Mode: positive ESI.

{"title": "S1", "pepmass": 290.1351, "peakList": [[91.0537, 8, "C7H7+"], [92.0608, 2], [94.0614, 4], [104.9929, 2], [105.0312, 42], [106.0333, 2], [107.0704, 4], [119.0484, 6, "C8H7O+"], [122.0939, 12], [124.1106, 4, "C8H14N+"], [140.0730, 2], [140.1089, 2], [150.0918, 15, "C9H12NO+"], [168.1006, 100, "C9H14NO2+"], [169.1056, 11], [202.1092, 2], [272.1286, 5, "C16H18NO3+ (loss of H2O)"], [290.1387, 19, "C16H20NO4+ (precursor)"]]}
ID: Ion C16H20NO4+, likely [M+H]+ of C16H19NO4; structure open. (p = 0.76). tR 0.8 min.
Structure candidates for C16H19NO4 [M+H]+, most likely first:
- Benzoylecgonine, CN1C2CCC1C(C(=O)O)C(OC(=O)c1ccccc1)C2 0.23
- Norcocaine, COC(=O)C1C2CCC(CC1OC(=O)c1ccccc1)N2 0.08
- none of these 0.69

{"title": "S2", "pepmass": 612.4029, "peakList": [[147.1112, 6], [149.0898, 5], [161.1273, 12], [163.1105, 5, "C11H15O+"], [255.2111, 48, "C19H27+"], [256.2149, 16], [273.2234, 10, "C19H29O+"], [274.2209, 5], [303.0523, 6], [435.2733, 33, "C25H39O6+"], [436.2740, 6], [547.3580, 5, "C32H51O7+ (loss of CH7NO2)"], [576.3073, 6], [576.3903, 100, "C33H54NO7+ (loss of 2 H2O)"], [577.3897, 47], [578.3995, 7], [594.4023, 15, "C33H56NO8+ (loss of H2O)"], [595.4094, 6]]}
ID: Ion formula probably C33H58NO9+. (p = 0.66). tR 1.7 min.

{"title": "S3", "pepmass": 592.3760, "peakList": [[97.0276, 6, "C5H5O2+"], [140.1059, 51, "C8H14NO+"], [145.0993, 11, "C11H13+"], [147.1149, 6, "C11H15+"], [161.1324, 27, "C12H17+"], [253.1939, 10, "C19H25+"], [255.2099, 100, "C19H27+"], [256.2152, 15], [257.2133, 5], [271.2053, 5, "C19H27O+"], [273.2205, 17, "C19H29O+"], [435.2730, 28, "C25H39O6+"], [436.2742, 7], [546.3876, 6], [574.3759, 26, "C33H52NO7+ (loss of H2O)"], [575.3789, 13], [576.4011, 8], [578.4024, 8]]}
ID: Ion C33H54NO8+, likely [M+H]+ of C33H53NO8; structure open. Likely class: Steroids and steroid derivatives. (p = 0.90). tR 2.2 min.
Structure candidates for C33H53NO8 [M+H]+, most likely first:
- CC1CNC2(OC3CC4C5CCC6CC(OC7OC(CO)C(O)C(O)C7O)CCC6(C)C5CCC4(C)C3C2C)C(=O)C1 (in silico) 0.11
- CC1CN=C(C(C)C2CCC3C4CC(O)C5CC(OC6OC(CO)C(O)C(O)C6O)CCC5(C)C4CCC23C)CC1=O (in silico) 0.04
- none of these 0.85

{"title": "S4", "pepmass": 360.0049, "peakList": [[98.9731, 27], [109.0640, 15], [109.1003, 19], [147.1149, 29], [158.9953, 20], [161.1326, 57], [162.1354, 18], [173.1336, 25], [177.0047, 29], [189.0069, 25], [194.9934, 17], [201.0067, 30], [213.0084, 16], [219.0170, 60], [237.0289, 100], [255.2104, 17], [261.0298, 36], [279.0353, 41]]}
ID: Likely metal adduct ion. (p = 0.51). tR 2.4 min.

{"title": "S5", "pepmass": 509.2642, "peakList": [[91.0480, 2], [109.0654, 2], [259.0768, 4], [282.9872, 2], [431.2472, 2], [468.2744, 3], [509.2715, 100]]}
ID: Ion formula probably C29H42KO5+. This ion alone may not settle the call. tR 4.2 min.

{"title": "S6", "pepmass": 555.2860, "peakList": [[96.0896, 5], [98.9811, 8], [109.0300, 11, "C6H5O2+"], [155.0087, 100, "C3H8O5P+"], [184.0718, 12], [198.9711, 5], [239.2441, 8], [313.2736, 34, "C19H37O3+"], [315.2851, 5], [317.0446, 5], [393.2390, 5, "C19H38O6P+"]]}
ID: A weak lead: LPI 16:0, C25H49O12P, [M+H-H2O]+. (p = 0.70). tR 5.1 min.

{"title": "S7", "pepmass": 277.2121, "peakList": [[91.0524, 73], [92.0590, 10], [93.0683, 65], [94.0748, 9], [95.0884, 10], [105.0683, 42], [106.0704, 14], [107.0828, 100], [109.1003, 18], [119.0824, 24], [121.0987, 54], [131.0820, 18], [133.0998, 10], [135.1145, 54], [147.1177, 14, "C11H15+"], [149.1331, 18, "C11H17+"], [175.1465, 10], [219.0639, 10]]}
ID: Ion formula probably C16H30NaO2+. (p = 0.72). tR 5.1 min.

{"title": "S8", "pepmass": 454.2869, "peakList": [[95.0851, 5, "C7H11+"], [97.0995, 1], [98.9810, 3], [123.1151, 2], [155.0085, 4, "C3H8O5P+"], [173.0194, 2], [190.9829, 1], [216.0570, 1], [221.2262, 2], [239.2393, 4], [257.2466, 2], [282.2783, 21, "C18H36NO+"], [283.2808, 6], [313.2732, 100, "C19H37O3+"], [314.2289, 1], [314.2772, 18], [315.2774, 3], [393.2490, 2]]}
ID: Likely the lipid LPE 16:0 (C21H44NO7P, [M+H]+). (p = 0.84). tR 5.6 min.

{"title": "S9", "pepmass": 449.2606, "peakList": [[95.0829, 10], [105.0669, 4], [107.0820, 5], [109.0995, 9, "C8H13+"], [112.9977, 49], [121.1008, 5, "C9H13+"], [123.1138, 6], [133.0990, 4], [135.1160, 5, "C10H15+"], [137.1309, 4], [147.1175, 7, "C11H15+"], [161.1330, 5, "C12H17+"], [169.0248, 14, "C4H10O5P+"], [187.0364, 8, "C4H12O6P+"], [263.2356, 8, "C18H31O+"], [337.2732, 100, "C21H37O3+"], [338.2774, 20], [339.2844, 5]]}
ID: Tentatively CCCCCC=CCC=CCCCCCCCC(=O)OCC(O)COP(=O)(O)OC or a related isomer (C22H41O7P, [M+H]+). (p = 0.52). tR 5.9 min.
Structure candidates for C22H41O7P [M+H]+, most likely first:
- CCCCCC=CCC=CCCCCCCCC(=O)OCC(O)COP(=O)(O)OC 0.26
- CCCCCC=CCC=CCCCCCCCC(=O)OC(CO)COP(=O)(O)OC (in silico) 0.05
- none of these 0.69

{"title": "S10", "pepmass": 471.2423, "peakList": [[95.0838, 10], [107.0802, 10], [109.0994, 14], [110.1055, 7], [119.0830, 11], [133.0984, 10], [134.9808, 59, "CH5NaO4P+"], [135.1164, 7, "C10H15+"], [137.0945, 7], [137.1315, 7], [147.1148, 11], [161.1351, 10], [179.1794, 7, "C13H23+"], [204.9802, 11], [209.0163, 20], [263.2370, 6], [337.2725, 100], [338.2711, 15]]}
ID: Tentatively CCCCCC=CCC=CCCCCCCCC(=O)OCC(O)COP(=O)(O)OC or a related isomer (C22H41O7P, [M+Na]+). (p = 0.52). tR 5.9 min.
Structure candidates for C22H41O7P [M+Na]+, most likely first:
- CCCCCC=CCC=CCCCCCCCC(=O)OCC(O)COP(=O)(O)OC 0.32
- CCCCCC=CCC=CCCCCCCCC(=O)OC(CO)COP(=O)(O)OC (in silico) 0.06
- none of these 0.62

{"title": "S11", "pepmass": 463.2763, "peakList": [[95.0838, 11, "C7H11+"], [98.9823, 19, "H4O4P+"], [107.0837, 5, "C8H11+"], [109.0999, 10, "C8H13+"], [119.0853, 5, "C9H11+"], [121.0991, 6], [127.0148, 14, "C2H8O4P+"], [133.1000, 6, "C10H13+"], [135.1178, 5, "C10H15+"], [147.1169, 6, "C11H15+"], [155.0093, 15, "C3H8O5P+"], [161.1318, 4, "C12H17+"], [175.1461, 4, "C13H19+"], [183.0394, 11, "C5H12O5P+"], [201.0530, 6], [263.2349, 6, "C18H31O+"], [337.2719, 100, "C21H37O3+"], [338.2754, 19]]}
ID: Tentatively CCCCCC=CCC=CCCCCCCCC(=O)OCC(O)COP(=O)(O)OCC or a related isomer (C23H43O7P, [M+H]+). Likely class: Glycerophospholipids. (p = 0.52). tR 6.4 min.
Structure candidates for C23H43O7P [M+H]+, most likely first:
- CCCCCC=CCC=CCCCCCCCC(=O)OCC(O)COP(=O)(O)OCC 0.24
- CCCCCC=CCC=CCCCCCCCC(=O)OC(CO)COP(=O)(O)OCC (in silico) 0.05
- none of these 0.71

{"title": "S12", "pepmass": 485.2577, "peakList": [[95.0833, 10], [97.1019, 4, "C7H13+"], [107.0860, 6, "C8H11+"], [109.1006, 10], [119.0843, 11], [121.0977, 6], [123.1147, 5], [133.1012, 11, "C10H13+"], [147.1128, 5], [148.9962, 100, "C2H7NaO4P+"], [151.1498, 6, "C11H19+"], [161.1370, 5], [223.0293, 6], [337.2726, 90], [338.2757, 18], [359.2615, 5], [377.2614, 4], [485.2649, 23, "C23H43NaO7P+ (precursor)"]]}
ID: Tentatively CCCCCC=CCC=CCCCCCCCC(=O)OCC(O)COP(=O)(O)OCC or a related isomer (C23H43O7P, [M+Na]+). Likely class: Glycerophospholipids. (p = 0.51). tR 6.4 min.
Structure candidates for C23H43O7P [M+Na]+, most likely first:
- CCCCCC=CCC=CCCCCCCCC(=O)OCC(O)COP(=O)(O)OCC 0.28
- CCCCCC=CCC=CCCCCCCCC(=O)OCC(O)COP(=O)(OC)OC (in silico) 0.07
- CCCCCC=CCC=CCCCCCCCC(=O)OC(CO)COP(=O)(OC)OC (in silico) 0.03
- none of these 0.62

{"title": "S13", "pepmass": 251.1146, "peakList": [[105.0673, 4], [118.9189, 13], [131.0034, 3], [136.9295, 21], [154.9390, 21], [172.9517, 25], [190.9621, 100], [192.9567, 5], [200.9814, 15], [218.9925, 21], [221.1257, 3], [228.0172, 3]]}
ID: Likely inorganic or metal-containing ion. (p = 0.80). tR 6.4 min.

{"title": "S14", "pepmass": 947.5303, "peakList": [[148.9971, 32, "C2H7NaO4P+"], [167.0133, 2], [223.0361, 3], [335.2580, 3], [337.2740, 19], [338.2790, 5], [349.0327, 2], [359.2571, 5], [485.2630, 100], [486.2675, 25], [487.2715, 10], [501.2417, 5], [623.4416, 3]]}
ID: Ion formula probably C46H86NaO14P2+. (p = 0.85). tR 6.4 min.

{"title": "S15", "pepmass": 599.4010, "peakList": [[145.1003, 6, "C11H13+"], [147.0795, 8, "C10H11O+"], [151.0744, 7, "C9H11O2+"], [157.1000, 11, "C12H13+"], [165.0903, 54, "C10H13O2+"], [166.0926, 7], [183.1154, 9, "C14H15+"], [185.1339, 7, "C14H17+"], [203.1425, 25, "C14H19O+"], [207.1388, 8, "C13H19O2+"], [211.1474, 8, "C16H19+"], [221.1525, 100, "C14H21O2+"], [222.1536, 16], [247.1667, 23, "C16H23O2+"], [287.1995, 14, "C19H27O2+"], [327.2317, 10, "C22H31O2+"], [427.2762, 7], [599.4084, 19, "C40H55O4+ (precursor)"]]}
ID: Ion formula probably C40H55O4+. Likely class: Prenol lipids. (p = 0.76). tR 6.7 min.

{"title": "S16", "pepmass": 425.2631, "peakList": [[109.1007, 8, "C8H13+"], [112.9978, 78], [114.0011, 4], [169.0262, 66, "C4H10O5P+"], [170.0280, 3], [176.0028, 4], [181.0883, 3], [184.0749, 4], [187.0357, 13, "C4H12O6P+"], [239.2372, 7, "C16H31O+"], [257.2476, 4, "C16H33O2+"], [270.9939, 3], [313.2719, 100, "C19H37O3+"], [314.2099, 4], [314.2751, 13], [315.2783, 3], [324.3308, 4], [341.2365, 5]]}
ID: Tentatively CCCCCCCCCCCCCCCC(=O)OCC(O)COP(=O)(O)OC or a related isomer (C20H41O7P, [M+H]+). (p = 0.52). tR 6.7 min.
Structure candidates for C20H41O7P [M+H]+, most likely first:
- CCCCCCCCCCCCCCCC(=O)OCC(O)COP(=O)(O)OC 0.36
- CCCCCCCCCCCCCCCC(=O)OC(CO)COP(=O)(O)OC (in silico) 0.05
- none of these 0.59

{"title": "S17", "pepmass": 893.4866, "peakList": [[133.0987, 5], [228.1281, 5], [393.2557, 5], [461.2585, 6], [469.1567, 5], [681.3323, 7, "C28H59O14P2+"], [681.3666, 7], [682.3425, 6], [893.4930, 100, "C44H79O14P2+ (precursor)"]]}
ID: Ion formula probably C44H79O14P2+. This ion alone may not settle the call. (p = 0.70). tR 7.3 min.

{"title": "S18", "pepmass": 883.4974, "peakList": [[95.0836, 5, "C7H11+"], [105.0662, 9], [133.0994, 6, "C10H13+"], [147.1149, 12, "C11H15+"], [149.1330, 7, "C11H17+"], [161.1305, 8, "C12H17+"], [189.1274, 6, "C13H17O+"], [207.1370, 28, "C13H19O2+"], [208.1403, 11], [261.2186, 19, "C18H29O+"], [279.1555, 6], [281.1749, 79, "C16H25O4+"], [282.1786, 22], [335.2569, 93, "C21H35O3+"], [336.2598, 30], [541.3875, 100, "C34H53O5+"], [542.3922, 40], [543.3893, 7]]}
ID: Ion C46H75O16+, likely [M+H]+ of C46H74O16; structure open. This scan alone may not settle the call. (p = 0.74). tR 7.4 min.

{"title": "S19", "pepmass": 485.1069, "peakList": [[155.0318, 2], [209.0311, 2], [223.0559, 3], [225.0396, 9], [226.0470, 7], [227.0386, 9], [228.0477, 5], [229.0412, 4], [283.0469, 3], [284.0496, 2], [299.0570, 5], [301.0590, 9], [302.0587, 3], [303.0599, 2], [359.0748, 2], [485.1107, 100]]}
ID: Ion formula probably C23H21F3N2NaO3S+. This ion alone may not settle the call. (p = 0.87). tR 8.4 min.

{"title": "S20", "pepmass": 667.3079, "peakList": [[282.1736, 5], [340.3355, 5], [447.2167, 8], [454.1797, 5, "C27H24N3O4+"], [477.9814, 9], [540.0024, 8], [543.4059, 6], [575.2672, 100, "C35H35N4O4+ (loss of C3H8O3)"], [576.2651, 24, "C32H38N3O7+ (loss of C6H5N)"], [577.2902, 10], [603.2620, 8, "C36H35N4O5+ (loss of C2H8O2)"], [622.0318, 41], [623.0297, 8], [623.9851, 5], [635.2833, 27, "C37H39N4O6+ (loss of CH4O)"], [636.2873, 13], [637.2836, 9], [667.3152, 10, "C38H43N4O7+ (precursor)"]]}
ID: Ion C38H43N4O7+, likely [M+H]+ of C38H42N4O7; structure open. This scan alone may not settle the call. (p = 0.77). tR 9.8 min.

{"title": "S21", "pepmass": 585.4437, "peakList": [[121.0993, 21, "C9H13+"], [133.0998, 24, "C10H13+"], [135.1156, 20, "C10H15+"], [145.1006, 18, "C11H13+"], [147.1159, 24, "C11H15+"], [149.1319, 17, "C11H17+"], [159.1151, 16, "C12H15+"], [161.1326, 16, "C12H17+"], [173.1316, 21, "C13H17+"], [187.1477, 19, "C14H19+"], [215.1790, 17, "C16H23+"], [259.2049, 17, "C18H27O+"], [261.2211, 18, "C18H29O+"], [307.2253, 21, "C19H31O3+"], [335.2576, 25, "C21H35O3+"], [493.4059, 15, "C34H53O2+ (loss of C3H8O3)"], [567.4408, 18, "C37H59O4+ (loss of H2O)"], [585.4509, 100, "C37H61O5+ (precursor)"]]}
ID: Ion formula probably C37H61O5+. tR 11.9 min.

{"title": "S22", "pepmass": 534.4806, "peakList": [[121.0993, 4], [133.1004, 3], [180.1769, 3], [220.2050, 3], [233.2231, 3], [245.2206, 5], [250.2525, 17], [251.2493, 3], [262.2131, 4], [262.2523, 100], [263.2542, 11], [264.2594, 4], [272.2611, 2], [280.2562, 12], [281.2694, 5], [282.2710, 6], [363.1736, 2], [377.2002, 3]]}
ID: Ion formula probably C32H65NNaO3+. This ion alone may not settle the call. (p = 0.70). tR 12.3 min.

{"title": "S23", "pepmass": 388.3515, "peakList": [[107.0712, 24], [122.0941, 100, "C6H13NNa+"], [149.0219, 5], [388.3553, 90, "C24H47NNaO+ (precursor)"]]}
ID: Ion formula probably C24H47NNaO+. This ion alone may not settle the call. (p = 0.75). tR 12.9 min.

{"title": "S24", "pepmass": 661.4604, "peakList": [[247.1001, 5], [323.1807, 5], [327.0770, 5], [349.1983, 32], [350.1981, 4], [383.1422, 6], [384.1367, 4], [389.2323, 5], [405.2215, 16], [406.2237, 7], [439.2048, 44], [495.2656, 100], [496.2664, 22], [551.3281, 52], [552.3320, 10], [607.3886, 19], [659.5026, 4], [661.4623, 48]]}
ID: Ion formula probably C37H66NaO8+. Much of the strong signal is not assigned to this ion. tR 13.2 min.

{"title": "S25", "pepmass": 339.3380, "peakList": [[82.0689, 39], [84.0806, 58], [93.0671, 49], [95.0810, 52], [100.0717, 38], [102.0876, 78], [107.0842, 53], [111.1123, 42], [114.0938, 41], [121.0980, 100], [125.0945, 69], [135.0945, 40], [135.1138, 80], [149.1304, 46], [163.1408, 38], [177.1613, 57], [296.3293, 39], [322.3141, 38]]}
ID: Ion C21H43N2O+, likely [M+H]+ of C21H42N2O; structure open. Much of the strong signal is not assigned to this ion. tR 13.2 min.

{"title": "S26", "pepmass": 554.5092, "peakList": [[96.0829, 5], [109.1018, 5, "C8H13+"], [121.0960, 8], [147.1156, 6, "C11H15+"], [181.0828, 5], [250.2612, 12], [256.2723, 5], [262.2515, 100, "C18H32N+"], [263.2499, 19], [267.1183, 8], [272.2534, 8], [280.2654, 33, "C18H34NO+"], [281.2560, 6], [298.2734, 22, "C18H36NO2+"], [313.1295, 6], [316.2842, 7, "C18H38NO3+"], [328.2808, 5, "C19H38NO3+"], [536.5095, 5, "C34H66NO3+ (loss of H2O)"]]}
ID: A weak lead: Cer 34:1;O3, C34H67NO4, [M+H]+. This scan alone may not settle the call. (p = 0.66). tR 13.8 min.

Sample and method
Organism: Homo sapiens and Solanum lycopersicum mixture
Mass spectrometer: maXis
Study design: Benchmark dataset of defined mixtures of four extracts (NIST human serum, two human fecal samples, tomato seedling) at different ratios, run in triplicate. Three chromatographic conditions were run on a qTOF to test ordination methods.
Sample: serum percent: 25; extract: 70/30 methanol/water, SPE Oasis HLB; material: mixture of human serum (NIST SRM 1950), human fecal extracts and tomato seedling extract
Title: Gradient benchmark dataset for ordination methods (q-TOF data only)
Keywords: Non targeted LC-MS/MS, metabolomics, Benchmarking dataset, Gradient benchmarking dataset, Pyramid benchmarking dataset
